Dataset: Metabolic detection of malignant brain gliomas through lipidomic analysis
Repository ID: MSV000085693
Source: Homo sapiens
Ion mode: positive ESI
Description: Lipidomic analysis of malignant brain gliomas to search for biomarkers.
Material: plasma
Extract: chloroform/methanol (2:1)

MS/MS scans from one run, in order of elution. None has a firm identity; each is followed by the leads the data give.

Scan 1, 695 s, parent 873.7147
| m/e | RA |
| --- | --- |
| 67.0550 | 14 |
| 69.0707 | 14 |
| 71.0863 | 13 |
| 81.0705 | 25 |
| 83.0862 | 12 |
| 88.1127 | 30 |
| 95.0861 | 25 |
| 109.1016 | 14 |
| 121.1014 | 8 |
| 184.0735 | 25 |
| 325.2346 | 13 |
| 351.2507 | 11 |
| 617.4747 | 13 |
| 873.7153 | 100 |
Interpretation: Tentative composition C50H99NO8P+. What was isolated is the M+1 isotope of that ion.

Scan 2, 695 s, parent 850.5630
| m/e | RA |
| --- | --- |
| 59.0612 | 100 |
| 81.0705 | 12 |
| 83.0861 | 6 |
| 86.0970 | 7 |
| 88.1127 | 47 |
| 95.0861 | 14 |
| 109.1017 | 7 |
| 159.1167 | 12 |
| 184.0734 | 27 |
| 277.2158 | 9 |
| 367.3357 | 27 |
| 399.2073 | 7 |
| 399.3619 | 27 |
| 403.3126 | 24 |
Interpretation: Small ions: 159.1167 C12H15+, 109.1017 C8H13+, 95.0861 C7H11+, 88.1127 C5H14N+, 86.0970 C5H12N+, 83.0861 C6H11+, 81.0705 C6H9+, 59.0612 C2H7N2+.

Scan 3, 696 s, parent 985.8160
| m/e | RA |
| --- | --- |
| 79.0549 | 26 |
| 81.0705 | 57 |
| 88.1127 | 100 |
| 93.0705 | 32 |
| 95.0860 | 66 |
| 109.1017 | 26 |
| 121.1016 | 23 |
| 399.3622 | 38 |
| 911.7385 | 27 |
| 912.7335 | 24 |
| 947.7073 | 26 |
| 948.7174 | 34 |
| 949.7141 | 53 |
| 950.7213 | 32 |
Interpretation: Tentative composition C60H109N2O8+. Another ion of the same compound would help confirm this.
Peaks:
- 912.7335: C56H98NO8+ loss of C4H11N
- 911.7385: C57H99O8+ loss of C3H10N2
- 399.3622: C28H47O+
- 121.1016: C9H13+
- 109.1017: C8H13+
- 95.0860: C7H11+
- 93.0705: C7H9+
- 88.1127: C5H14N+
- 81.0705: C6H9+
- 79.0549: C6H7+

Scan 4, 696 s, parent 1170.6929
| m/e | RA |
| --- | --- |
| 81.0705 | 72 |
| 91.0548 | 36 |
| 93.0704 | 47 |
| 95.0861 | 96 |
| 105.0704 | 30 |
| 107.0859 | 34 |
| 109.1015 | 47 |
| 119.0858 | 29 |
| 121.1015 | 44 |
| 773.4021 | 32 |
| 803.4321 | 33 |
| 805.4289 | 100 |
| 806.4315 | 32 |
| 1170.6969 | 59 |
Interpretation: Small ions: 121.1015 C9H13+, 119.0858 C9H11+, 109.1015 C8H13+, 107.0859 C8H11+, 105.0704 C8H9+, 95.0861 C7H11+, 93.0704 C7H9+, 91.0548 C7H7+, 81.0705 C6H9+.

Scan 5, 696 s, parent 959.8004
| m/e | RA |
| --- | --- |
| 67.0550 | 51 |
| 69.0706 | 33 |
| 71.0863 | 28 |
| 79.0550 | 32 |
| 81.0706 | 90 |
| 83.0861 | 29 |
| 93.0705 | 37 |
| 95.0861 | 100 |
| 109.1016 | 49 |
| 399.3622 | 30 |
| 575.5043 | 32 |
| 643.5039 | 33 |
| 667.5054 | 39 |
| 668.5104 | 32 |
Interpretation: Tentative composition C58H107N2O8+. Another ion of the same compound would help confirm this.
Peaks:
- 668.5104: C38H70NO8+
- 667.5054: C38H69NO8+•
- 399.3622: C28H47O+
- 109.1016: C8H13+
- 95.0861: C7H11+
- 93.0705: C7H9+
- 83.0861: C6H11+
- 81.0706: C6H9+
- 79.0550: C6H7+
- 71.0863: C5H11+
- 69.0706: C5H9+
- 67.0550: C5H7+

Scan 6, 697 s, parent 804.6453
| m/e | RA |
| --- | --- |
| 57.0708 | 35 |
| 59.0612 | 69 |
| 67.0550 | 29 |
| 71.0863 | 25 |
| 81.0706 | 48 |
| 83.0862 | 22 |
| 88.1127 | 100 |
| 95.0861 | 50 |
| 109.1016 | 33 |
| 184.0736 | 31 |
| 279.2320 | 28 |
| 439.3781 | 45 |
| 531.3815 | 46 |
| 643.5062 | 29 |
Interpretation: Small ions: 109.1016 C8H13+, 95.0861 C7H11+, 88.1127 C5H14N+, 83.0862 C6H11+, 81.0706 C6H9+, 71.0863 C5H11+, 67.0550 C5H7+, 59.0612 C2H7N2+, 57.0708 C4H9+.

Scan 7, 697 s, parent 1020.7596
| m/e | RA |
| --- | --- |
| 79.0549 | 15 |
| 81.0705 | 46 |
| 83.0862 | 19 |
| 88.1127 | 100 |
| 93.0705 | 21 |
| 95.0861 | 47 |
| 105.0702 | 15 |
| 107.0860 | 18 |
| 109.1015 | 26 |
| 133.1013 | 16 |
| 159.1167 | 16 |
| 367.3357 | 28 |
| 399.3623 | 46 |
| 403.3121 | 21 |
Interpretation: Small ions: 159.1167 C12H15+, 133.1013 C10H13+, 109.1015 C8H13+, 107.0860 C8H11+, 105.0702 C8H9+, 95.0861 C7H11+, 93.0705 C7H9+, 88.1127 C5H14N+, 83.0862 C6H11+, 81.0705 C6H9+, 79.0549 C6H7+.

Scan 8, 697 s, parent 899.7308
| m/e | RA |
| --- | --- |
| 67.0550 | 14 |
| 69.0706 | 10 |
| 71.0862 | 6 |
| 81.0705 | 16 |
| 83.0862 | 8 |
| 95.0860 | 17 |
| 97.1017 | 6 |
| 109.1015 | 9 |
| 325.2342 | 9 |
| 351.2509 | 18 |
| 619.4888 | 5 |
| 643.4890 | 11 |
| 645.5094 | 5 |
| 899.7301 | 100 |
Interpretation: Small ions: 109.1015 C8H13+, 97.1017 C7H13+, 95.0860 C7H11+, 83.0862 C6H11+, 81.0705 C6H9+, 71.0862 C5H11+, 69.0706 C5H9+, 67.0550 C5H7+.

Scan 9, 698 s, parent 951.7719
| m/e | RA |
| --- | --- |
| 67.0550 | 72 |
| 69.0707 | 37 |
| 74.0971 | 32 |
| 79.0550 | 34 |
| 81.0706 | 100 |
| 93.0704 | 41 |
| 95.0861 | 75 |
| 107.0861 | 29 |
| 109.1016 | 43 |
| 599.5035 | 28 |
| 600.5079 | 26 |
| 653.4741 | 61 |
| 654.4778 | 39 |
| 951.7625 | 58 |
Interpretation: Small ions: 109.1016 C8H13+, 107.0861 C8H11+, 95.0861 C7H11+, 93.0704 C7H9+, 81.0706 C6H9+, 79.0550 C6H7+, 74.0971 C4H12N+, 69.0707 C5H9+, 67.0550 C5H7+.

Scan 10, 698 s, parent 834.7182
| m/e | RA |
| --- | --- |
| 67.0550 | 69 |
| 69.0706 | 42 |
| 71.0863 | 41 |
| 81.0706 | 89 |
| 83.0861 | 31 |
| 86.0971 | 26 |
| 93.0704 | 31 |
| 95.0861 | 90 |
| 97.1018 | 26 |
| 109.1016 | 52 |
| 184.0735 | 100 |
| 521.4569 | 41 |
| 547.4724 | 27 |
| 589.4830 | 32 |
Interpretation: Small ions: 109.1016 C8H13+, 97.1018 C7H13+, 95.0861 C7H11+, 93.0704 C7H9+, 86.0971 C5H12N+, 83.0861 C6H11+, 81.0706 C6H9+, 71.0863 C5H11+, 69.0706 C5H9+, 67.0550 C5H7+.

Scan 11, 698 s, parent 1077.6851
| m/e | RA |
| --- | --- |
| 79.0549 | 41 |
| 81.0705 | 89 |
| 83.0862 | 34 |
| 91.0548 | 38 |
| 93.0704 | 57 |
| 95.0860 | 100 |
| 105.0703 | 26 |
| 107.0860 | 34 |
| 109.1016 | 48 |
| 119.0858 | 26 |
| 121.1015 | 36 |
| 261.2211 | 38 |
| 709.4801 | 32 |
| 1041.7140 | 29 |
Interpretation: Mass differences fit HCl to 1041.7140. Small ions: 121.1015 C9H13+, 119.0858 C9H11+, 109.1016 C8H13+, 107.0860 C8H11+, 105.0703 C8H9+, 95.0860 C7H11+, 93.0704 C7H9+, 91.0548 C7H7+, 83.0862 C6H11+, 81.0705 C6H9+, 79.0549 C6H7+.

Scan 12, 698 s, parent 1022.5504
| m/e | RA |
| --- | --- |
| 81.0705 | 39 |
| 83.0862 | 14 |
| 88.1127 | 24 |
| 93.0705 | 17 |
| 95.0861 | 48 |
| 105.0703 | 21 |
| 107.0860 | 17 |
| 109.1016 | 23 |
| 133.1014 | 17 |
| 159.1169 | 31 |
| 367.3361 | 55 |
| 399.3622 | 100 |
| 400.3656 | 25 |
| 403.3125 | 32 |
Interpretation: Small ions: 159.1169 C12H15+, 133.1014 C10H13+, 109.1016 C8H13+, 107.0860 C8H11+, 105.0703 C8H9+, 95.0861 C7H11+, 93.0705 C7H9+, 88.1127 C5H14N+, 83.0862 C6H11+, 81.0705 C6H9+.

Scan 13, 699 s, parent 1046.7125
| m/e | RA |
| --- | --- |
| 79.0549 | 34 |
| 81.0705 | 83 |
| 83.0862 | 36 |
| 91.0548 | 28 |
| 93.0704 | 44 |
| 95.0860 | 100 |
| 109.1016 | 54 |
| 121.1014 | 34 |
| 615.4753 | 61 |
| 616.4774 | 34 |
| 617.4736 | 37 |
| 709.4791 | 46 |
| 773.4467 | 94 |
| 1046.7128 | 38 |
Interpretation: Small ions: 121.1014 C9H13+, 109.1016 C8H13+, 95.0860 C7H11+, 93.0704 C7H9+, 91.0548 C7H7+, 83.0862 C6H11+, 81.0705 C6H9+, 79.0549 C6H7+.

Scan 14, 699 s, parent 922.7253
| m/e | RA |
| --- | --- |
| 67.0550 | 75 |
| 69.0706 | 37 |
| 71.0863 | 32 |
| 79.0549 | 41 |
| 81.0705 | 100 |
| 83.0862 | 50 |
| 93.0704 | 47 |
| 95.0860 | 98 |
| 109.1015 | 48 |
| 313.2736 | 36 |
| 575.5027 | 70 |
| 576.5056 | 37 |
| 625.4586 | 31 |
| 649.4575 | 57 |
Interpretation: Small ions: 109.1015 C8H13+, 95.0860 C7H11+, 93.0704 C7H9+, 83.0862 C6H11+, 81.0705 C6H9+, 79.0549 C6H7+, 71.0863 C5H11+, 69.0706 C5H9+, 67.0550 C5H7+.

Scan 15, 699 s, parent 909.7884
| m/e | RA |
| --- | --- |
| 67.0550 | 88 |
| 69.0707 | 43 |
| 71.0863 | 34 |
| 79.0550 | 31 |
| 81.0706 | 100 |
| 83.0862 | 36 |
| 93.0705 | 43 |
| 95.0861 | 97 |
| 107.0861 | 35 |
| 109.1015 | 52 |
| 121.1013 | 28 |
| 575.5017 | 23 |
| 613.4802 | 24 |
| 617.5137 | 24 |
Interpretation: Tentative composition C54H105N2O8+. Another ion of the same compound would help confirm this.
Peaks:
- 617.5137: C34H69N2O7+
- 613.4802: C34H65N2O7+
- 121.1013: C9H13+
- 109.1015: C8H13+
- 107.0861: C8H11+
- 95.0861: C7H11+
- 93.0705: C7H9+
- 83.0862: C6H11+
- 81.0706: C6H9+
- 79.0550: C6H7+
- 71.0863: C5H11+
- 69.0707: C5H9+
- 67.0550: C5H7+

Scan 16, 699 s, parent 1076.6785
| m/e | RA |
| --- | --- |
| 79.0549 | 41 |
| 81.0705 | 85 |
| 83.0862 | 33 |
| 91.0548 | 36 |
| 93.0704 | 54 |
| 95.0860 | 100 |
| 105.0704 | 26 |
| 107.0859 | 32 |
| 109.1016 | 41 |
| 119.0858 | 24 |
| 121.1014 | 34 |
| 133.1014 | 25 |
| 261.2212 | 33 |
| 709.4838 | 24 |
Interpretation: Small ions: 133.1014 C10H13+, 121.1014 C9H13+, 119.0858 C9H11+, 109.1016 C8H13+, 107.0859 C8H11+, 105.0704 C8H9+, 95.0860 C7H11+, 93.0704 C7H9+, 91.0548 C7H7+, 83.0862 C6H11+, 81.0705 C6H9+, 79.0549 C6H7+.

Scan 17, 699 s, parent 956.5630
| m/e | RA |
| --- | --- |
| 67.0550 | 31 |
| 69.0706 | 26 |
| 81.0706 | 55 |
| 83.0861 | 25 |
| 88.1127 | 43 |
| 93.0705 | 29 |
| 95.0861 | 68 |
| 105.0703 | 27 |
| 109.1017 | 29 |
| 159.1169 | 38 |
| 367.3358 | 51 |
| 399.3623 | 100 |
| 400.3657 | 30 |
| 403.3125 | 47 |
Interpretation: Small ions: 159.1169 C12H15+, 109.1017 C8H13+, 105.0703 C8H9+, 95.0861 C7H11+, 93.0705 C7H9+, 88.1127 C5H14N+, 83.0861 C6H11+, 81.0706 C6H9+, 69.0706 C5H9+, 67.0550 C5H7+.

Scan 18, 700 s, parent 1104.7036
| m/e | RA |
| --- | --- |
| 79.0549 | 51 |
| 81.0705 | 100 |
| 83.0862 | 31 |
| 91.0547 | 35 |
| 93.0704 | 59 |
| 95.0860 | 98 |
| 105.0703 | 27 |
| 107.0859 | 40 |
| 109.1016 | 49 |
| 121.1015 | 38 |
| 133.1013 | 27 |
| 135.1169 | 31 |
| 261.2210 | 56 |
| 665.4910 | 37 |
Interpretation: Small ions: 135.1169 C10H15+, 133.1013 C10H13+, 121.1015 C9H13+, 109.1016 C8H13+, 107.0859 C8H11+, 105.0703 C8H9+, 95.0860 C7H11+, 93.0704 C7H9+, 91.0547 C7H7+, 83.0862 C6H11+, 81.0705 C6H9+, 79.0549 C6H7+.

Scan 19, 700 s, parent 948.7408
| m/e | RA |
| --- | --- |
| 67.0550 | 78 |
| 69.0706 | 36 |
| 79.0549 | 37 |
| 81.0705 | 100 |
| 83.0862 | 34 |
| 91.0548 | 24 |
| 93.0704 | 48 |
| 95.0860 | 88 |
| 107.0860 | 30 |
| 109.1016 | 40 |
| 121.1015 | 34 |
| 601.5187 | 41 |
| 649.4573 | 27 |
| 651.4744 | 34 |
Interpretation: Small ions: 121.1015 C9H13+, 109.1016 C8H13+, 107.0860 C8H11+, 95.0860 C7H11+, 93.0704 C7H9+, 91.0548 C7H7+, 83.0862 C6H11+, 81.0705 C6H9+, 79.0549 C6H7+, 69.0706 C5H9+, 67.0550 C5H7+.

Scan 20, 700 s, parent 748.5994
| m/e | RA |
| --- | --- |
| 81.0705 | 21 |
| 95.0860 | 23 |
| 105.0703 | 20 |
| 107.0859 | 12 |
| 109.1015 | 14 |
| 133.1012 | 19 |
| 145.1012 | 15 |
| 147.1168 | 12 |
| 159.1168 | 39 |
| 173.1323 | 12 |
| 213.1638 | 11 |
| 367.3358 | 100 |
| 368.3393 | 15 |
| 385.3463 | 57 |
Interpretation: Small ions: 173.1323 C13H17+, 159.1168 C12H15+, 147.1168 C11H15+, 145.1012 C11H13+, 133.1012 C10H13+, 109.1015 C8H13+, 107.0859 C8H11+, 105.0703 C8H9+, 95.0860 C7H11+, 81.0705 C6H9+.

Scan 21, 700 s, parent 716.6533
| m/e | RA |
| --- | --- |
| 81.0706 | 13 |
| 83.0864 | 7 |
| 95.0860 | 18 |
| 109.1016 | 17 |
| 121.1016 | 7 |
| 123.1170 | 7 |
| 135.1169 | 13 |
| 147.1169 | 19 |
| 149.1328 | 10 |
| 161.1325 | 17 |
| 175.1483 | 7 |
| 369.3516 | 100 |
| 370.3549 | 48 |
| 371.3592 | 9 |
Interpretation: Tentatively CCCCCCCCCCCCCCCC(=O)OC(CO)COC1CCC2(C)C(=CCC3C2CCC2(C)C(C(C)CCCC(C)C)CCC32)C1 or a related isomer (C46H82O4, [M+NH4]+). Likely class: Steroids and steroid derivatives.
Ranked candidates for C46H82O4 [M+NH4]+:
- CCCCCCCCCCCCCCCC(=O)OC(CO)COC1CCC2(C)C(=CCC3C2CCC2(C)C(C(C)CCCC(C)C)CCC32)C1: 36%
- CCCCCCCCCCCCCCCC(=O)OCC(O)COC1CCC2(C)C(=CCC3C2CCC2(C)C(C(C)CCCC(C)C)CCC32)C1 (in silico): 3%
- none of these: 61%
Peaks:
- 369.3516: C27H45+
- 175.1483: C13H19+
- 161.1325: C12H17+
- 149.1328: C11H17+
- 147.1169: C11H15+
- 135.1169: C10H15+
- 123.1170: C9H15+
- 121.1016: C9H13+
- 109.1016: C8H13+
- 95.0860: C7H11+
- 83.0864: C6H11+
- 81.0706: C6H9+

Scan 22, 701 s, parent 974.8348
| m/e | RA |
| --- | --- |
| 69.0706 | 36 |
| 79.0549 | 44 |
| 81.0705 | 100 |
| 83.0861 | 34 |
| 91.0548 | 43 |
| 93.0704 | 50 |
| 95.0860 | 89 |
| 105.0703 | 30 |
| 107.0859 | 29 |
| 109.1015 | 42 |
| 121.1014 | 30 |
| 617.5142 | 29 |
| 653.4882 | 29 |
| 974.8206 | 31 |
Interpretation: Small ions: 121.1014 C9H13+, 109.1015 C8H13+, 107.0859 C8H11+, 105.0703 C8H9+, 95.0860 C7H11+, 93.0704 C7H9+, 91.0548 C7H7+, 83.0861 C6H11+, 81.0705 C6H9+, 79.0549 C6H7+, 69.0706 C5H9+.

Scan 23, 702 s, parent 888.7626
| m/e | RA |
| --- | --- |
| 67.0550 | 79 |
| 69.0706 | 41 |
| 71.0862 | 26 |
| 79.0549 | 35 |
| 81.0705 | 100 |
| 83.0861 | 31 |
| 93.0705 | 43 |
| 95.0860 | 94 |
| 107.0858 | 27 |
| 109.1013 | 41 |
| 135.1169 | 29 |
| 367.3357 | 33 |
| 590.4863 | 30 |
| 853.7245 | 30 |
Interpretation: Tentative composition C55H102NO7+.
Peaks:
- 367.3357: C27H43+
- 135.1169: C10H15+
- 109.1013: C8H13+
- 107.0858: C8H11+
- 95.0860: C7H11+
- 93.0705: C7H9+
- 83.0861: C6H11+
- 81.0705: C6H9+
- 79.0549: C6H7+
- 71.0862: C5H11+
- 69.0706: C5H9+
- 67.0550: C5H7+

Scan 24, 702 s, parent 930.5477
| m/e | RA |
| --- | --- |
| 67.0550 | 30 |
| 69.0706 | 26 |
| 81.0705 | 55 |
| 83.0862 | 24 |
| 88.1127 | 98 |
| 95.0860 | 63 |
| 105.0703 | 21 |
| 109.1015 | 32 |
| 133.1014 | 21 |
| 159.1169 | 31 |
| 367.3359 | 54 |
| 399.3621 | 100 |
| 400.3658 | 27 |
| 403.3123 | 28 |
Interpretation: Small ions: 159.1169 C12H15+, 133.1014 C10H13+, 109.1015 C8H13+, 105.0703 C8H9+, 95.0860 C7H11+, 88.1127 C5H14N+, 83.0862 C6H11+, 81.0705 C6H9+, 69.0706 C5H9+, 67.0550 C5H7+.

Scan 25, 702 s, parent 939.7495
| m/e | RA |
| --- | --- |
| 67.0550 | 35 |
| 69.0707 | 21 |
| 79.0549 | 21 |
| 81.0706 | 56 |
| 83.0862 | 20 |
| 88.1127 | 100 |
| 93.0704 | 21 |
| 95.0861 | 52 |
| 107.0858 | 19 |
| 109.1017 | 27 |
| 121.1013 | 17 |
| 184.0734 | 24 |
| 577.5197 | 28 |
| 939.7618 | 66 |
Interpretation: Small ions: 121.1013 C9H13+, 109.1017 C8H13+, 107.0858 C8H11+, 95.0861 C7H11+, 93.0704 C7H9+, 88.1127 C5H14N+, 83.0862 C6H11+, 81.0706 C6H9+, 79.0549 C6H7+, 69.0707 C5H9+, 67.0550 C5H7+.

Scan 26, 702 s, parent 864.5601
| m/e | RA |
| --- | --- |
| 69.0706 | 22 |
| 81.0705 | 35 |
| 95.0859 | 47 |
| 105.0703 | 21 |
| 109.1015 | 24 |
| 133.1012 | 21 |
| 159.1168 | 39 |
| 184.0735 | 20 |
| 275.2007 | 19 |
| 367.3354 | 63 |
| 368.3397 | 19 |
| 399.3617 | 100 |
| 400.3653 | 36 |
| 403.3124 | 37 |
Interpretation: Small ions: 159.1168 C12H15+, 133.1012 C10H13+, 109.1015 C8H13+, 105.0703 C8H9+, 95.0859 C7H11+, 81.0705 C6H9+, 69.0706 C5H9+.

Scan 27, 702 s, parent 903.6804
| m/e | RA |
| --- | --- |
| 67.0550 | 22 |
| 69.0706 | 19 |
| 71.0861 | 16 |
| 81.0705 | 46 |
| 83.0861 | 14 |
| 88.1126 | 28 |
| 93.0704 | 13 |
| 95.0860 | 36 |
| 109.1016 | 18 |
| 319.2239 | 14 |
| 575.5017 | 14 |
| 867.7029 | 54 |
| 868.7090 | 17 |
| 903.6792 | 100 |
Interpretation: Mass differences fit HCl to 867.7029. Small ions: 109.1016 C8H13+, 95.0860 C7H11+, 93.0704 C7H9+, 88.1126 C5H14N+, 83.0861 C6H11+, 81.0705 C6H9+, 71.0861 C5H11+, 69.0706 C5H9+, 67.0550 C5H7+.

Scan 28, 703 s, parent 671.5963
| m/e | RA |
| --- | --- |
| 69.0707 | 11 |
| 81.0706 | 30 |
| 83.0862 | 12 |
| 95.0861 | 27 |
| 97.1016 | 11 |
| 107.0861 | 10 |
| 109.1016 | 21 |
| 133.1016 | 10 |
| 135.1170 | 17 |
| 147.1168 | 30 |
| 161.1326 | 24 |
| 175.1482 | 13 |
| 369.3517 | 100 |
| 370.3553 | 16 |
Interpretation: Tentative composition C44H79O4+.
Peaks:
- 369.3517: C27H45+
- 175.1482: C13H19+
- 161.1326: C12H17+
- 147.1168: C11H15+
- 135.1170: C10H15+
- 133.1016: C10H13+
- 109.1016: C8H13+
- 107.0861: C8H11+
- 97.1016: C7H13+
- 95.0861: C7H11+
- 83.0862: C6H11+
- 81.0706: C6H9+
- 69.0707: C5H9+

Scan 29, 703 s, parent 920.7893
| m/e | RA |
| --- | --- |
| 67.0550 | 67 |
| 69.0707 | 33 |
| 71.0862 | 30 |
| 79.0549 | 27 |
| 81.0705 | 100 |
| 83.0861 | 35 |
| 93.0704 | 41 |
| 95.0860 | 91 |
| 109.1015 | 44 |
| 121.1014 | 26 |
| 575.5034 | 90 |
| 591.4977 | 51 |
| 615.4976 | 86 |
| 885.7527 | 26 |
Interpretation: Tentative composition C56H106NO8+.
Peaks:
- 885.7527: C56H101O7+ loss of H2O + NH3
- 591.4977: C37H67O5+
- 575.5034: C37H67O4+
- 121.1014: C9H13+
- 109.1015: C8H13+
- 95.0860: C7H11+
- 93.0704: C7H9+
- 83.0861: C6H11+
- 81.0705: C6H9+
- 79.0549: C6H7+
- 71.0862: C5H11+
- 69.0707: C5H9+
- 67.0550: C5H7+
